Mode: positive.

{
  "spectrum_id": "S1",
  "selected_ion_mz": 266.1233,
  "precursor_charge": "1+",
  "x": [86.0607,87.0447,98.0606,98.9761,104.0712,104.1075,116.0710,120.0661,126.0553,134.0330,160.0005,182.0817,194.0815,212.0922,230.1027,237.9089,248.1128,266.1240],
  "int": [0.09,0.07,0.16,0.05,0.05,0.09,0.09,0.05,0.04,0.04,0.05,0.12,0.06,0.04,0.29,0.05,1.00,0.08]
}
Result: Ion C10H20NO7+, likely [M+H]+ of C10H19NO7; structure open. Observed at 0.6 min.

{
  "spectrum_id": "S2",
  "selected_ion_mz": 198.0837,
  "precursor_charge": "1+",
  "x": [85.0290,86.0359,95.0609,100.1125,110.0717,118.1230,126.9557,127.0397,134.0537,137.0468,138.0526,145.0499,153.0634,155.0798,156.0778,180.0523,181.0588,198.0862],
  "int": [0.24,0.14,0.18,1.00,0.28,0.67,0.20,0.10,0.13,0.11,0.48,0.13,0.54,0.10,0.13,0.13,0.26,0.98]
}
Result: Neutral losses: NH3 to 181.0588, CH3NO to 153.0634. Low-mass fragments fit 85.0290 C4H5O2+. No confident formula. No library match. Observed at 0.6 min.

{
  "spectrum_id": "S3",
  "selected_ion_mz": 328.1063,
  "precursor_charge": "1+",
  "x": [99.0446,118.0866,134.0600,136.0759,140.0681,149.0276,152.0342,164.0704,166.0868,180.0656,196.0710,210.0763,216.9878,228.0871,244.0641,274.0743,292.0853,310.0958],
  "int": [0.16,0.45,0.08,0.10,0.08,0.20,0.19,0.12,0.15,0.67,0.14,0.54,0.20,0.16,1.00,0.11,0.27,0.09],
  "assignment": ["C5H7O2+","C5H12NO2+","C8H8NO+","C8H10NO+","","C5H9O3S+","C7H6NO3+","C9H10NO2+","C9H12NO2+","C9H10NO3+","","C10H12NO4+","","C10H14NO5+","C10H14NO4S+ loss of CH8O4","","C11H18NO6S+ loss of 2 H2O","C11H20NO7S+ loss of H2O"]
}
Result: Ion C11H22NO8S+, likely [M+H]+ of C11H21NO8S; structure open. Observed at 0.6 min.
Structure candidates for C11H21NO8S [M+H]+, most likely first: CS(=O)CCC(NCC(=O)C(O)C(O)C(O)CO)C(=O)O (in silico): 0.13; something else: 0.87

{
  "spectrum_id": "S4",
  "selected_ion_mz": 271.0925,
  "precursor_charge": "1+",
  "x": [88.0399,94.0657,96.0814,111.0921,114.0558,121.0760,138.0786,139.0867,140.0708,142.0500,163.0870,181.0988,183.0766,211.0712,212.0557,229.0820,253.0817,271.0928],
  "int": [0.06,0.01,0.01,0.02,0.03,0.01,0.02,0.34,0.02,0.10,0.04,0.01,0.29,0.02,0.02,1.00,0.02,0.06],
  "assignment": ["C3H6NO2+","","","","","","","C7H11N2O+","","C6H8NO3+","","","C8H11N2O3+ loss of C3H4O3","","","C9H13N2O5+ loss of C2H2O","","precursor"]
}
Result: Ion C11H15N2O6+, likely [M+H]+ of C11H14N2O6; structure open. Observed at 2.8 min.

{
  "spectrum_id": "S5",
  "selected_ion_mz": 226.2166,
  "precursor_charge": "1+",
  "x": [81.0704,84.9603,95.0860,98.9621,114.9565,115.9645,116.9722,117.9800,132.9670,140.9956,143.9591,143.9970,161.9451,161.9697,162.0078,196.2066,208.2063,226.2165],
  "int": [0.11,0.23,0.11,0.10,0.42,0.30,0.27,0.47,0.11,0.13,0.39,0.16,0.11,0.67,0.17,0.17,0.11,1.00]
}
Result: Ion formula C14H28NO+; adduct and structure open. A better scan would help confirm this. Much of the strong signal is not assigned to this ion. Observed at 4.0 min.

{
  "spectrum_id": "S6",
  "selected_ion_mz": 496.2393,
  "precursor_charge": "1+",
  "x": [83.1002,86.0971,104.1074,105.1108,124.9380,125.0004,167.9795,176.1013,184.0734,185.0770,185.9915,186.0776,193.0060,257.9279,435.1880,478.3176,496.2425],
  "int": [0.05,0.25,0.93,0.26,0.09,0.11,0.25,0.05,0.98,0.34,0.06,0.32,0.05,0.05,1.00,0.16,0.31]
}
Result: Low-mass fragments fit 104.1074 C5H14NO+, 86.0971 C5H12N+. Commonly read as 104.1074 (choline), though other structures fit. No confident formula. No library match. Observed at 5.3 min.

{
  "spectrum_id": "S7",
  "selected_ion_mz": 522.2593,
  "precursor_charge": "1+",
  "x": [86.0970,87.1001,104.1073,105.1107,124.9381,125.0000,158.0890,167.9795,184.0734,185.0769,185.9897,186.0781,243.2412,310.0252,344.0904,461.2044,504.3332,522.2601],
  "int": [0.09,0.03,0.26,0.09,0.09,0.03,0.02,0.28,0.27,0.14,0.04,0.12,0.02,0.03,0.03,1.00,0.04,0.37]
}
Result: Low-mass fragments fit 104.1073 C5H14NO+, 86.0970 C5H12N+. Commonly read as 104.1073 (choline), though other structures fit. No confident formula. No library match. Observed at 5.5 min.

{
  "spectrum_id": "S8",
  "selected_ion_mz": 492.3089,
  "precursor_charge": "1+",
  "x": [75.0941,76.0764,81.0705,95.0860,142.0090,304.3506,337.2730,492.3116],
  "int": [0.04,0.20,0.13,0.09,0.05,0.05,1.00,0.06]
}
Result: Low-mass fragments fit 95.0860 C7H11+, 81.0705 C6H9+, 76.0764 C3H10NO+. No confident formula. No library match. Observed at 5.6 min.

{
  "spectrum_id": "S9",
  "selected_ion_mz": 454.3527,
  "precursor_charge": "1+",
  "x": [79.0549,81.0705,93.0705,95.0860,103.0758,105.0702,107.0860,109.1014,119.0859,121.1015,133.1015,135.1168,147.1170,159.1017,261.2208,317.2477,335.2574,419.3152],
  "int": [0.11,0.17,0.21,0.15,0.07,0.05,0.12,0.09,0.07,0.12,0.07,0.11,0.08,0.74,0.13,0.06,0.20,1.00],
  "assignment": ["C6H7+","C6H9+","C7H9+","C7H11+","C5H11O2+","C8H9+","C8H11+","C8H13+","C9H11+","C9H13+","C10H13+","C10H15+","C11H15+","C8H15O3+","","","",""]
}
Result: Ion formula C26H48NO5+; adduct and structure open. Observed at 9.3 min.

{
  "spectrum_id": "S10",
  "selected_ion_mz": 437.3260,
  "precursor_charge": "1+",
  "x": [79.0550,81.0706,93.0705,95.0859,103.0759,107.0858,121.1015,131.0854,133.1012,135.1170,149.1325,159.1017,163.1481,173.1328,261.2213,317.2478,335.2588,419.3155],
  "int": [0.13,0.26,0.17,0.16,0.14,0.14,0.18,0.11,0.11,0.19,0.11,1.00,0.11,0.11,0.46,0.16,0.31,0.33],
  "assignment": ["C6H7+","C6H9+","C7H9+","C7H11+","C5H11O2+","C8H11+","C9H13+","C10H11+","C10H13+","C10H15+","C11H17+","C8H15O3+","C12H19+","C13H17+","","C21H33O2+","C21H35O3+",""]
}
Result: Tentative composition C26H45O5+. Observed at 9.3 min.

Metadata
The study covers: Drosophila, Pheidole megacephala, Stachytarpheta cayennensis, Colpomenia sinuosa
MS platform: Q Exactive
Preparation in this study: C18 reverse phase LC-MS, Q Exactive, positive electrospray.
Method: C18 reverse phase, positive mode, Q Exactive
Material: insect
Extract: methanol-water (4:1)
Latitude and longitude as deposited: 21.62 N, 158.02 W
Data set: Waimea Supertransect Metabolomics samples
